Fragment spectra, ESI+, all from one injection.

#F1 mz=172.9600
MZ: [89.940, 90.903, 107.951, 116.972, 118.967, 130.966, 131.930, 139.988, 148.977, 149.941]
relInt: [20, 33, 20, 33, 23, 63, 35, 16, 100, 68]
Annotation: Likely inorganic or metal-containing ion. Estimated probability 0.80. RT 7.2 min.

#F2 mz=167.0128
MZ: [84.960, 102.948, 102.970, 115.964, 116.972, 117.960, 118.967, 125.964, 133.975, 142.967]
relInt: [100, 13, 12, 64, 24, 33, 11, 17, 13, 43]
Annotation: Likely inorganic or metal-containing ion. Estimated probability 0.80. RT 7.2 min.

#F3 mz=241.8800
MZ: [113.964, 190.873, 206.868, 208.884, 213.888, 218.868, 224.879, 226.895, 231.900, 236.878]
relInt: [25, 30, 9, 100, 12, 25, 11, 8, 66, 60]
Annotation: Likely inorganic or metal-containing ion. Estimated probability 0.80. RT 7.2 min.

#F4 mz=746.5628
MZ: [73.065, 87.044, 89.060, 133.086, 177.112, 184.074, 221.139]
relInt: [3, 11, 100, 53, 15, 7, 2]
ion: [null, "C4H7O2+", "C4H9O2+", "C6H13O3+", "C8H17O4+", null, null]
Annotation: Tentative composition C37H80NO13+. Class: Organooxygen compounds. Estimated probability 0.66. RT 7.3 min.
Possible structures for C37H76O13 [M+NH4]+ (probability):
CCCCCCCCCCCCCOCCOCCOCCOCCOCCOCCOCCOCCOCCOCCOCCOCCO 0.16
CCCCCCCCCCCC(C)OCCOCCOCCOCCOCCOCCOCCOCCOCCOCCOCCOCCO (in silico) 0.06
something else 0.78

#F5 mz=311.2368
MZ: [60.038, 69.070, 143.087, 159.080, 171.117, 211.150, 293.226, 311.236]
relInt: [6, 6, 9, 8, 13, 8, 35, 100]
ion: [null, "C5H9+", null, "C11H11O+", "C13H15+", null, "C22H29+", "precursor"]
Annotation: Tentative composition C22H31O+. Estimated probability 0.86. RT 7.3 min.
Possible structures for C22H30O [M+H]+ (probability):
C=C1CC=C2C=CC3C(CCC4(C)C(C(C)=O)CCC34)C2(C)C1 0.24
CC1CC2C3C=CC4=CCC=CC4(C)C3=CCC2(C)C1CCO 0.09
C=CCC1CCC(c2ccc3c(c2)CCC(O)(CC=C)C3)CC1 0.04
something else 0.63

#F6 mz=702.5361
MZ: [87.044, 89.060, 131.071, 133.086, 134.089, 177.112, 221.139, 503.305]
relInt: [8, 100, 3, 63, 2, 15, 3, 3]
ion: ["C4H7O2+", "C4H9O2+", null, "C6H13O3+", null, "C8H17O4+", null, null]
Annotation: C35H76NO12+; most likely C35H72O12 as [M+NH4]+. No structure assigned. Class: Organooxygen compounds. Estimated probability 0.86. RT 7.3 min.
Possible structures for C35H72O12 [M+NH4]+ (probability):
CCCCCCCCCCCCCOCCOCCOCCOCCOCCOCCOCCOCCOCCOCCOCCO 0.46
CC(C)CCCCCCCCCCOCCOCCOCCOCCOCCOCCOCCOCCOCCOCCOCCO 0.04
something else 0.50

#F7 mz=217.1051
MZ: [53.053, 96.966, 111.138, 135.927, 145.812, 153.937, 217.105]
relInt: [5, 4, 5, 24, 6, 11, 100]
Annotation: Likely inorganic or metal-containing ion. A better scan would help confirm this. Estimated probability 0.78. RT 7.3 min.

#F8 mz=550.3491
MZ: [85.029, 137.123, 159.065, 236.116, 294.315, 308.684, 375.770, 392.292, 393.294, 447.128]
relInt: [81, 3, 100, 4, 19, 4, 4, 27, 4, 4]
ion: ["C4H5O2+", null, "C7H11O4+", null, "C20H40N+", null, null, "C20H43NO4P+", null, null]
Annotation: Tentatively the lipid PE O-22:2;O (C27H52NO8P, [M+H]+). Estimated probability 0.84. RT 7.3 min.

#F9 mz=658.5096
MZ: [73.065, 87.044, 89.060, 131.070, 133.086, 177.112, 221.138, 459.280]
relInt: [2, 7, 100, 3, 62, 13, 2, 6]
ion: [null, "C4H7O2+", "C4H9O2+", null, "C6H13O3+", "C8H17O4+", null, "C20H43O11+"]
Annotation: C33H72NO11+; most likely C33H68O11 as [M+NH4]+. No structure assigned. Class: Organooxygen compounds. Estimated probability 0.78. RT 7.3 min.
Possible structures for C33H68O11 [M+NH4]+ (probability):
C13-Alcohol-10-ethoxylate, CCCCCCCCCCCCCOCCOCCOCCOCCOCCOCCOCCOCCOCCOCCO 0.23
CCCCCCCCCCCC(C)OCCOCCOCCOCCOCCOCCOCCOCCOCCOCCO 0.20
CC(C)CCCCCCCCCCOCCOCCOCCOCCOCCOCCOCCOCCOCCOCCO 0.05
something else 0.52

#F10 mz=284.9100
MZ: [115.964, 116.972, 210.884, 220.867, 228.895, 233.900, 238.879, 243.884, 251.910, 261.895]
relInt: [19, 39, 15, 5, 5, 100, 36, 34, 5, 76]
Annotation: Likely inorganic or metal-containing ion. Estimated probability 0.80. RT 7.3 min.

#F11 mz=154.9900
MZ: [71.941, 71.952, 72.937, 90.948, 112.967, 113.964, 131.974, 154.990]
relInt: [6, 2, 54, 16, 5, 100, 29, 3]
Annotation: Likely inorganic or metal-containing ion. Estimated probability 0.80. RT 7.3 min.

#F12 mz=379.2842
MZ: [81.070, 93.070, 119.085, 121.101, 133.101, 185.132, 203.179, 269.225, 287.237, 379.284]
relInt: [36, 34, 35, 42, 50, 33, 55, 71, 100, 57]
ion: ["C6H9+", "C7H9+", "C9H11+", "C9H13+", "C10H13+", "C14H17+", "C15H23+", "C20H29+", "C20H31O+", "precursor"]
Annotation: C23H39O4+; most likely C23H38O4 as [M+H]+. No structure assigned. Class: Glycerolipids. Estimated probability 0.99. RT 7.3 min.

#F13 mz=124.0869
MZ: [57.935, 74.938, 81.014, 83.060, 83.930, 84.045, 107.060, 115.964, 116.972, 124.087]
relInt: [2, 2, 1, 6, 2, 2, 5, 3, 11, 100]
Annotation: Ion formula C6H10N3+; adduct and structure open. RT 7.3 min.

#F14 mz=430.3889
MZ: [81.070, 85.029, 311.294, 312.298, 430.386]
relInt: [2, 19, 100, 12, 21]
ion: [null, "C4H5O2+", "C20H39O2+", null, "precursor"]
Annotation: Tentative composition C25H52NO4+. Estimated probability 0.87. RT 7.3 min.
Possible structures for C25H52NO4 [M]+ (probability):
bis(2-hydroxyethyl)-methyl-(2-octadecanoyloxyethyl)azanium, CCCCCCCCCCCCCCCCCC(=O)OCC[N+](C)(CCO)CCO 0.45
something else 0.55

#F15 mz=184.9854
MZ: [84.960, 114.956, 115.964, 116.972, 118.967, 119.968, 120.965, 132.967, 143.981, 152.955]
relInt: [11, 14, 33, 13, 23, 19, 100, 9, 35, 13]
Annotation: Likely inorganic or metal-containing ion. Estimated probability 0.80. RT 7.4 min.

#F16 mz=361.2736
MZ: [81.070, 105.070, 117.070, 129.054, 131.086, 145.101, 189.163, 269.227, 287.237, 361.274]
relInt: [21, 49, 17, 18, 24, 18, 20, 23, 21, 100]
ion: ["C6H9+", "C8H9+", "C9H9+", "C6H9O3+", "C10H11+", "C11H13+", "C14H21+", "C20H29+", "C20H31O+", "precursor"]
Annotation: Tentatively the lipid MG 20:4 (C23H38O4, [M+H-H2O]+). Estimated probability 0.53. RT 7.4 min.

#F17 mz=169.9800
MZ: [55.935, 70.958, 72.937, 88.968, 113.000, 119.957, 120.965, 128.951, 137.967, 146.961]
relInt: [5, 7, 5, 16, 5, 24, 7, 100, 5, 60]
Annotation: Likely inorganic or metal-containing ion. Estimated probability 0.80. RT 7.4 min.

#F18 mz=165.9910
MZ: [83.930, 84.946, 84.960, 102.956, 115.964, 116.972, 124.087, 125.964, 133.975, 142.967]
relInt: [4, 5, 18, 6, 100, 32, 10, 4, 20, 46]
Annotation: Likely inorganic or metal-containing ion. Estimated probability 0.80. RT 7.4 min.

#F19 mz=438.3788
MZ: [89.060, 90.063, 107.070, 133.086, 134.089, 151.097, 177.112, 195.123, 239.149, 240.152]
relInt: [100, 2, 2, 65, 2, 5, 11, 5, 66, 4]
ion: [null, null, null, null, null, "C6H15O4+", null, "C8H19O5+", "C10H23O6+", null]
Annotation: C23H52NO6+; most likely C23H48O6 as [M+NH4]+. No structure assigned. Class: Organooxygen compounds. Estimated probability 0.89. RT 7.4 min.
Possible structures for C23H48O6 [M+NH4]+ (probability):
2-[2-[2-[2-(2-tridecoxyethoxy)ethoxy]ethoxy]ethoxy]ethanol, CCCCCCCCCCCCCOCCOCCOCCOCCOCCO 0.20
CCCCCCCCCCCC(C)OCCOCCOCCOCCOCCO (in silico) 0.11
something else 0.69

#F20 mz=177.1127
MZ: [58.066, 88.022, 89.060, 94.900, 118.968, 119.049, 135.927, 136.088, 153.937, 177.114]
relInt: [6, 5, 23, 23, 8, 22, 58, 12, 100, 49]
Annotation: Fragments with one fitting formula: 89.060 C4H9O2+, 58.066 C3H8N+. Commonly read as 89.060 (polyethylene glycol unit), though other structures fit. RT 7.4 min.

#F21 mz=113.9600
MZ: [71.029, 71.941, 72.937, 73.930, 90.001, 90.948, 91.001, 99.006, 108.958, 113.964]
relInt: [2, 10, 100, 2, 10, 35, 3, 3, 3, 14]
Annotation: Likely inorganic or metal-containing ion. Estimated probability 0.80. RT 7.5 min.

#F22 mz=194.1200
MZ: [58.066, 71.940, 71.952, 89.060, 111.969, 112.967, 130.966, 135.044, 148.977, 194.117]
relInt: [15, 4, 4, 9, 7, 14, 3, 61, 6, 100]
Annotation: Fragments with one fitting formula: 89.060 C4H9O2+, 58.066 C3H8N+. RT 7.5 min.

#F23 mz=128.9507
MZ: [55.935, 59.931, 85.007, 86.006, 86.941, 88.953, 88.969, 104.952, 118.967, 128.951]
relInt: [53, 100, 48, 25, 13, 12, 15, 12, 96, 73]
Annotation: Likely inorganic or metal-containing ion. Estimated probability 0.80. RT 7.5 min.

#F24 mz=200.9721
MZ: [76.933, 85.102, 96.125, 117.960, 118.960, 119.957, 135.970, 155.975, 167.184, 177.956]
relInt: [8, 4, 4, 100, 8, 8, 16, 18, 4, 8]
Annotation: Likely inorganic or metal-containing ion. Estimated probability 0.80. RT 7.5 min.

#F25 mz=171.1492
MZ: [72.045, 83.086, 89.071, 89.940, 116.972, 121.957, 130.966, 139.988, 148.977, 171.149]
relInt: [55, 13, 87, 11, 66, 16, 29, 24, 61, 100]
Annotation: Tentatively 3-Cyclohexyl-1,1-dimethylurea, CN(C)C(=O)NC1CCCCC1 or a related isomer (C9H18N2O, [M+H]+). RT 7.5 min.

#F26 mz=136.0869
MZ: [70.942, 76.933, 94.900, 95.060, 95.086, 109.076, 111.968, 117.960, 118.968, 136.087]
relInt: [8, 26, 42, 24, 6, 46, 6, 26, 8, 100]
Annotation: Ion formula C7H10N3+; adduct and structure open. RT 7.5 min.

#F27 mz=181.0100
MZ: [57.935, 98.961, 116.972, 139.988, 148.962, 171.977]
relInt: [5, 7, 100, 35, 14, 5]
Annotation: Likely inorganic or metal-containing ion. Estimated probability 0.80. RT 7.5 min.

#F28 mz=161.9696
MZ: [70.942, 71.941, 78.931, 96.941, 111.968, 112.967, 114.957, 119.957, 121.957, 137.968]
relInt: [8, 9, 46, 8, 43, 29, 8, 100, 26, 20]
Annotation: Likely inorganic or metal-containing ion. Estimated probability 0.80. RT 7.5 min.

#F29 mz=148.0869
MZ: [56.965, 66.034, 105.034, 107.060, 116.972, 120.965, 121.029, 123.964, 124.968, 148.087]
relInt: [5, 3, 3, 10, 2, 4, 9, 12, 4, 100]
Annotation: Tentative composition C8H10N3+. RT 7.6 min.

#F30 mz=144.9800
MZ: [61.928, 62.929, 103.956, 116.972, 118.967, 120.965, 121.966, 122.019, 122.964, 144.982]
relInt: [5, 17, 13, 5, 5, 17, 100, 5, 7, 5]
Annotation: Likely inorganic or metal-containing ion. Estimated probability 0.80. RT 7.6 min.

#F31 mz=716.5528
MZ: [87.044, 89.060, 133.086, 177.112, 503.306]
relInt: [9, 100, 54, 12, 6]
ion: ["C4H7O2+", "C4H9O2+", "C6H13O3+", "C8H17O4+", "C22H47O12+"]
Annotation: C36H78NO12+; most likely C36H74O12 as [M+NH4]+. No structure assigned. Class: Organooxygen compounds. Estimated probability 0.76. RT 7.6 min.
Possible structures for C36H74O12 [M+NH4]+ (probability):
CCCCCCCCCCCCCCOCCOCCOCCOCCOCCOCCOCCOCCOCCOCCOCCO 0.46
something else 0.54

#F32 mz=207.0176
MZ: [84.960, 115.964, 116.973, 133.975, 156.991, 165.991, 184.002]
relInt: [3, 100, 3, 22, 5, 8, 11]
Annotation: Likely inorganic or metal-containing ion. Estimated probability 0.80. RT 7.6 min.

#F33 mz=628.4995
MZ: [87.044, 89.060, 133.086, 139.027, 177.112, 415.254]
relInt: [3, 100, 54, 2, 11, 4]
ion: [null, "C4H9O2+", "C6H13O3+", null, "C8H17O4+", null]
Annotation: Tentatively CCCCCCCCCCCCCCOCCOCCOCCOCCOCCOCCOCCOCCOCCO or a related isomer (C32H66O10, [M+NH4]+). Class: Organooxygen compounds. Estimated probability 0.66. RT 7.7 min.
Possible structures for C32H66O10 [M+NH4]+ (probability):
CCCCCCCCCCCCCCOCCOCCOCCOCCOCCOCCOCCOCCOCCO 0.66
something else 0.34

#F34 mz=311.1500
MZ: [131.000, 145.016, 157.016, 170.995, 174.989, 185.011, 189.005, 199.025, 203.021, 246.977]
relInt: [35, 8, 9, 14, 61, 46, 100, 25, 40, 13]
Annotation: Unassigned. RT 7.7 min.

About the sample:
Species: Mus musculus
Instrument: Q Exactive
Preparation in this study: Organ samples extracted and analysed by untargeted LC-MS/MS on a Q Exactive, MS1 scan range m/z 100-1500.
This injection: sex: female
Data set: ABX 3D Mouse Plates 22-28
